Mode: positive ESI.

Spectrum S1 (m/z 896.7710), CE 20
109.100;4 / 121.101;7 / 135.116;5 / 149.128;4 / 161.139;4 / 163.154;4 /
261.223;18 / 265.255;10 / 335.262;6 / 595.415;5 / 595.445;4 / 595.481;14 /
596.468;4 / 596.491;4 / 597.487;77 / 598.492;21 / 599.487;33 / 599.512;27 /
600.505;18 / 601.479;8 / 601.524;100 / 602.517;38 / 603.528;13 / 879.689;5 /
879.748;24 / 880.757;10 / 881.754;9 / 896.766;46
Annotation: The ion is C57H102NO6+. Class: Glycerolipids. A better scan would help confirm this. Estimated probability 0.97. Retention 485 s.
Annotated peaks: 109.100 C8H13+; 135.116 C10H15+; 261.223 C18H29O+; 265.255 C18H33O+; 597.487 C39H65O4+; 600.505 C38H66NO4+; 601.479 C38H65O5+; 601.524 C39H69O4+; 602.517 C38H68NO4+; 879.748 C57H99O6+ (loss of NH3); 896.766 C57H102NO6+ precursor

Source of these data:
Listed for the study as a whole: Oryza sativa, blank sample, Lactuca sativa var. capitata, Allium cepa
MS platform: Waters Xevo G2 Q-Tof
This injection: tissue: leaf, stem; growth med: soil (promix and vermiculite); organism: Momordica charantia var. pavel
Data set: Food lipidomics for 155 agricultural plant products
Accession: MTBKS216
